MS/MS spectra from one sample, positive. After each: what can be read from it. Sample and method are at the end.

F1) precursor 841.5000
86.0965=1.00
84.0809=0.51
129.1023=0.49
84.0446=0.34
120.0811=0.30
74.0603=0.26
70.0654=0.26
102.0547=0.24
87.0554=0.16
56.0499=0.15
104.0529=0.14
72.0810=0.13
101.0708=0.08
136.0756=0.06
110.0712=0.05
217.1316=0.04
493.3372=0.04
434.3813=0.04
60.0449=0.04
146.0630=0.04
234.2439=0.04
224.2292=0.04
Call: By mass alone: 120.0811 C8H10N+, 102.0547 C4H8NO2+, 101.0708 C4H9N2O+, 87.0554 C3H7N2O+, 86.0965 C5H12N+, 84.0809 C5H10N+, 84.0446 C4H6NO+, 74.0603 C3H8NO+, 72.0810 C4H10N+, 70.0654 C4H8N+, 56.0499 C3H6N+. Retention 6.5 min.

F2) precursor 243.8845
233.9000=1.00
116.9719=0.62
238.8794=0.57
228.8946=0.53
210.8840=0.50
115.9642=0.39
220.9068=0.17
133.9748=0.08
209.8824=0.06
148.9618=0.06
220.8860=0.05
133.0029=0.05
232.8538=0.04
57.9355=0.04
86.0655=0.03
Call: Likely inorganic or metal-containing ion. Confidence 0.80. Retention 6.7 min.

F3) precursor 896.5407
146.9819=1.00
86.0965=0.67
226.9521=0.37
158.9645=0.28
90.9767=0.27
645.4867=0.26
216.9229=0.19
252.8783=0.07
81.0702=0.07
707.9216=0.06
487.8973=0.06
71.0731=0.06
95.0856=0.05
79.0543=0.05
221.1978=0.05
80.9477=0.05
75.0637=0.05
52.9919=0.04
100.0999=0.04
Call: By mass alone: 95.0856 C7H11+, 86.0965 C5H12N+, 81.0702 C6H9+. Retention 11.8 min.

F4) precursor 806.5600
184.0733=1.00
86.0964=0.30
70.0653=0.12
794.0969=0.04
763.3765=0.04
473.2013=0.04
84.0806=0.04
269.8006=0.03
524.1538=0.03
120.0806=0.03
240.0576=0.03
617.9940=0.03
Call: By mass alone: 86.0964 C5H12N+, 70.0653 C4H8N+. Retention 6.3 min.

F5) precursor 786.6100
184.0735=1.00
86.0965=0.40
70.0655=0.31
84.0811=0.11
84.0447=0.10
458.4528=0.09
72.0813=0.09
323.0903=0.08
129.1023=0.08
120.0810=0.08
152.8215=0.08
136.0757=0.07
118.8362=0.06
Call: By mass alone: 129.1023 C6H13N2O+, 120.0810 C8H10N+, 86.0965 C5H12N+, 84.0811 C5H10N+, 84.0447 C4H6NO+, 72.0813 C4H10N+, 70.0655 C4H8N+. Retention 11.9 min.

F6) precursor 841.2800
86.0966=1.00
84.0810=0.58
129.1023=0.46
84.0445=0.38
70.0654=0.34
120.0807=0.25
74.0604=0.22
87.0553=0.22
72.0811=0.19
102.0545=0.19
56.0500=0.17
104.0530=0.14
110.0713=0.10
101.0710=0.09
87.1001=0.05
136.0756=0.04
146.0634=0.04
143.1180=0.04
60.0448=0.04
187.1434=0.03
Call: By mass alone: 129.1023 C6H13N2O+, 120.0807 C8H10N+, 110.0713 C5H8N3+, 102.0545 C4H8NO2+, 101.0710 C4H9N2O+, 87.0553 C3H7N2O+, 86.0966 C5H12N+, 84.0810 C5H10N+, 84.0445 C4H6NO+, 74.0604 C3H8NO+, 72.0811 C4H10N+, 70.0654 C4H8N+, 56.0500 C3H6N+. Retention 6.3 min.

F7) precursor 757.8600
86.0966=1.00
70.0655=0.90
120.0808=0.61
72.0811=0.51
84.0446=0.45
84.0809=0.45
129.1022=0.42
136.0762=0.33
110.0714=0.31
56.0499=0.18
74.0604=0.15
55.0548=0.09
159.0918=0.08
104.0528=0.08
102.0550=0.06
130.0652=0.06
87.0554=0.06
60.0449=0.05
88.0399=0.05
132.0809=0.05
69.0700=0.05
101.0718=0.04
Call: By mass alone: 159.0918 C10H11N2+, 136.0762 C8H10NO+, 130.0652 C9H8N+, 120.0808 C8H10N+, 102.0550 C4H8NO2+, 87.0554 C3H7N2O+, 86.0966 C5H12N+, 84.0809 C5H10N+, 84.0446 C4H6NO+, 74.0604 C3H8NO+, 72.0811 C4H10N+, 70.0655 C4H8N+, 60.0449 C2H6NO+, 56.0499 C3H6N+, 55.0548 C4H7+. Retention 5.3 min.

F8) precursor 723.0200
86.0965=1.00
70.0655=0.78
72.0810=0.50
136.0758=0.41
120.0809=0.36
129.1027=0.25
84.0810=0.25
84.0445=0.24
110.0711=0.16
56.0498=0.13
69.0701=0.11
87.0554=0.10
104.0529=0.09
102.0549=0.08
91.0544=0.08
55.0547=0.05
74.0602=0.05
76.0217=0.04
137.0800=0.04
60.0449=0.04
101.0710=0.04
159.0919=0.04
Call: By mass alone: 136.0758 C8H10NO+, 129.1027 C6H13N2O+, 120.0809 C8H10N+, 110.0711 C5H8N3+, 102.0549 C4H8NO2+, 91.0544 C7H7+, 87.0554 C3H7N2O+, 86.0965 C5H12N+, 84.0810 C5H10N+, 84.0445 C4H6NO+, 72.0810 C4H10N+, 70.0655 C4H8N+, 69.0701 C5H9+, 56.0498 C3H6N+, 55.0547 C4H7+. Retention 5.5 min.

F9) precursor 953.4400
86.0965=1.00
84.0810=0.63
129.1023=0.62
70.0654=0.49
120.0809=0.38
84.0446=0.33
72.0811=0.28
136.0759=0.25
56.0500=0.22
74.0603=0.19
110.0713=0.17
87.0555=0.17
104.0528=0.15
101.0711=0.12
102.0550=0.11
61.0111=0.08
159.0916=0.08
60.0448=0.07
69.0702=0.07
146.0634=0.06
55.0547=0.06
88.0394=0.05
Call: By mass alone: 159.0916 C10H11N2+, 136.0759 C8H10NO+, 129.1023 C6H13N2O+, 120.0809 C8H10N+, 110.0713 C5H8N3+, 102.0550 C4H8NO2+, 101.0711 C4H9N2O+, 88.0394 C3H6NO2+, 87.0555 C3H7N2O+, 86.0965 C5H12N+, 84.0810 C5H10N+, 84.0446 C4H6NO+, 74.0603 C3H8NO+, 72.0811 C4H10N+, 70.0654 C4H8N+, 69.0702 C5H9+, 60.0448 C2H6NO+, 56.0500 C3H6N+, 55.0547 C4H7+. Retention 5.3 min.

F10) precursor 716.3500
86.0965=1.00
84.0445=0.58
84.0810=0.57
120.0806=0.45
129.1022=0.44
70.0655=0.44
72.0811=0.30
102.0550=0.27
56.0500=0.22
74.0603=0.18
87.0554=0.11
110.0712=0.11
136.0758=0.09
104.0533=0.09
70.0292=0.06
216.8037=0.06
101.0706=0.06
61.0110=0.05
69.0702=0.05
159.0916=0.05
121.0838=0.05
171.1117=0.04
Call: By mass alone: 136.0758 C8H10NO+, 120.0806 C8H10N+, 110.0712 C5H8N3+, 102.0550 C4H8NO2+, 101.0706 C4H9N2O+, 87.0554 C3H7N2O+, 86.0965 C5H12N+, 84.0810 C5H10N+, 84.0445 C4H6NO+, 74.0603 C3H8NO+, 72.0811 C4H10N+, 70.0655 C4H8N+, 70.0292 C3H4NO+, 69.0702 C5H9+, 56.0500 C3H6N+. Retention 5.4 min.

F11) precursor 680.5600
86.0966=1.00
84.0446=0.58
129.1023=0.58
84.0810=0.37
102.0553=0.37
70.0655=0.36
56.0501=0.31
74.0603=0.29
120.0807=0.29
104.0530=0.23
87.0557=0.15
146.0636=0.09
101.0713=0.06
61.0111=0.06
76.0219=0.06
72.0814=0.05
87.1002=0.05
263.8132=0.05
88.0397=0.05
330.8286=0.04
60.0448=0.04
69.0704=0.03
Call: By mass alone: 129.1023 C6H13N2O+, 120.0807 C8H10N+, 102.0553 C4H8NO2+, 101.0713 C4H9N2O+, 87.0557 C3H7N2O+, 86.0966 C5H12N+, 84.0810 C5H10N+, 84.0446 C4H6NO+, 74.0603 C3H8NO+, 72.0814 C4H10N+, 70.0655 C4H8N+, 56.0501 C3H6N+. Retention 12.0 min.

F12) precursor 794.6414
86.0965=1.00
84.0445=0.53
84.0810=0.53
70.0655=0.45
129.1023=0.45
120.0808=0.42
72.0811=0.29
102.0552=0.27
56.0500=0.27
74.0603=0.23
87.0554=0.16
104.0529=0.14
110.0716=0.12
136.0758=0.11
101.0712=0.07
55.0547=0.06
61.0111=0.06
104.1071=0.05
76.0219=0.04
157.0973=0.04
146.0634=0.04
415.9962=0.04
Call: By mass alone: 136.0758 C8H10NO+, 129.1023 C6H13N2O+, 120.0808 C8H10N+, 102.0552 C4H8NO2+, 101.0712 C4H9N2O+, 87.0554 C3H7N2O+, 86.0965 C5H12N+, 84.0810 C5H10N+, 84.0445 C4H6NO+, 74.0603 C3H8NO+, 72.0811 C4H10N+, 70.0655 C4H8N+, 56.0500 C3H6N+, 55.0547 C4H7+. Retention 6.3 min.

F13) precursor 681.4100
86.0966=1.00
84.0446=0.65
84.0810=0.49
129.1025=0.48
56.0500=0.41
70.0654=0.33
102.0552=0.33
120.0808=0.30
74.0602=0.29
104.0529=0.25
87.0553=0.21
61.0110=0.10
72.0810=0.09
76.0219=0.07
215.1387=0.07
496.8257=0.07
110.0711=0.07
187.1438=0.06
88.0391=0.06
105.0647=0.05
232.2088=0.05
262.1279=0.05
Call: By mass alone: 129.1025 C6H13N2O+, 120.0808 C8H10N+, 110.0711 C5H8N3+, 102.0552 C4H8NO2+, 88.0391 C3H6NO2+, 87.0553 C3H7N2O+, 86.0966 C5H12N+, 84.0810 C5H10N+, 84.0446 C4H6NO+, 74.0602 C3H8NO+, 72.0810 C4H10N+, 70.0654 C4H8N+, 56.0500 C3H6N+. Retention 12.0 min.

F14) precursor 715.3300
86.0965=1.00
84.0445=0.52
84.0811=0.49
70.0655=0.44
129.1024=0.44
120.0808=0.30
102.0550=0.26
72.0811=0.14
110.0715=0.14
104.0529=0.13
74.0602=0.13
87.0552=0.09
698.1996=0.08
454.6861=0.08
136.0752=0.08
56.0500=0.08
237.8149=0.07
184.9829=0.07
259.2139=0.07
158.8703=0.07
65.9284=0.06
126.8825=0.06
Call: By mass alone: 129.1024 C6H13N2O+, 120.0808 C8H10N+, 102.0550 C4H8NO2+, 87.0552 C3H7N2O+, 86.0965 C5H12N+, 84.0811 C5H10N+, 84.0445 C4H6NO+, 74.0602 C3H8NO+, 72.0811 C4H10N+, 70.0655 C4H8N+, 56.0500 C3H6N+. Retention 6.3 min.

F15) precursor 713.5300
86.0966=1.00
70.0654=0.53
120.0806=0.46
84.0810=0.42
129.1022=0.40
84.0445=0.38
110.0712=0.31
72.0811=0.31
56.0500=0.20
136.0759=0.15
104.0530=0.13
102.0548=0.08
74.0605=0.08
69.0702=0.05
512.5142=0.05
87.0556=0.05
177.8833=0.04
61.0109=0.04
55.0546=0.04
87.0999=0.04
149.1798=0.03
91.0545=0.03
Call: By mass alone: 136.0759 C8H10NO+, 120.0806 C8H10N+, 110.0712 C5H8N3+, 102.0548 C4H8NO2+, 86.0966 C5H12N+, 84.0810 C5H10N+, 84.0445 C4H6NO+, 74.0605 C3H8NO+, 72.0811 C4H10N+, 70.0654 C4H8N+, 69.0702 C5H9+, 56.0500 C3H6N+. Retention 5.3 min.

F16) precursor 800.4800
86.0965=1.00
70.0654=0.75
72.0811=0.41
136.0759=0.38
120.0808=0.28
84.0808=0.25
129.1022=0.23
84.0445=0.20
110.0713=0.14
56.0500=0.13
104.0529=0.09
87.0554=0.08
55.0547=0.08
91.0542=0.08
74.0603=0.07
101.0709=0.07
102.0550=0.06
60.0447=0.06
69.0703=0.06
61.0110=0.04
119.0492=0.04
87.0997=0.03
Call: By mass alone: 136.0759 C8H10NO+, 120.0808 C8H10N+, 110.0713 C5H8N3+, 102.0550 C4H8NO2+, 101.0709 C4H9N2O+, 91.0542 C7H7+, 87.0554 C3H7N2O+, 86.0965 C5H12N+, 84.0808 C5H10N+, 84.0445 C4H6NO+, 74.0603 C3H8NO+, 72.0811 C4H10N+, 70.0654 C4H8N+, 69.0703 C5H9+, 60.0447 C2H6NO+, 56.0500 C3H6N+, 55.0547 C4H7+. Retention 5.5 min.

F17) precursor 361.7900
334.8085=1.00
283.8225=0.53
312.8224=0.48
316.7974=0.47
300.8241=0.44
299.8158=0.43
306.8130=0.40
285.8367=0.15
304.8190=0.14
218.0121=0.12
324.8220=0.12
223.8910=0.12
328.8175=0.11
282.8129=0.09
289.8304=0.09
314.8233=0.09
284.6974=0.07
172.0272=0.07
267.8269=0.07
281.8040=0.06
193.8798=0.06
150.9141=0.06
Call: Likely inorganic or metal-containing ion. Confidence 0.80. Retention 12.2 min.

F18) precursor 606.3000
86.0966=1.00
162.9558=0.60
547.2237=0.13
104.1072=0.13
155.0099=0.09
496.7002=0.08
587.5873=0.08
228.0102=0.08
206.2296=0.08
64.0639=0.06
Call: By mass alone: 104.1072 C5H14NO+, 86.0966 C5H12N+. Retention 6.0 min.

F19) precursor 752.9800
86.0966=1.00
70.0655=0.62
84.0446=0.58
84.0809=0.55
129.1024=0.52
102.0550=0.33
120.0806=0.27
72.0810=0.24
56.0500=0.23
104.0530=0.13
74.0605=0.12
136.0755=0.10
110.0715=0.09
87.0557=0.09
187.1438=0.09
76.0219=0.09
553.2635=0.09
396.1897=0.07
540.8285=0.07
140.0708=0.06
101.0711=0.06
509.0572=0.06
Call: By mass alone: 140.0708 C7H10NO2+, 129.1024 C6H13N2O+, 120.0806 C8H10N+, 102.0550 C4H8NO2+, 101.0711 C4H9N2O+, 87.0557 C3H7N2O+, 86.0966 C5H12N+, 84.0809 C5H10N+, 84.0446 C4H6NO+, 74.0605 C3H8NO+, 72.0810 C4H10N+, 70.0655 C4H8N+, 56.0500 C3H6N+. Retention 6.2 min.

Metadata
Organism or sample type: Mus musculus
Mass spectrometer: Q Exactive
Preparation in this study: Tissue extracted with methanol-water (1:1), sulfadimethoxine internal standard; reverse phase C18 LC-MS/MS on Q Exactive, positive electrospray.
Extract: methanol-water (1:1)
Method: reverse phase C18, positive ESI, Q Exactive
Study: ABX 3D Mouse Plates 1-16
Repository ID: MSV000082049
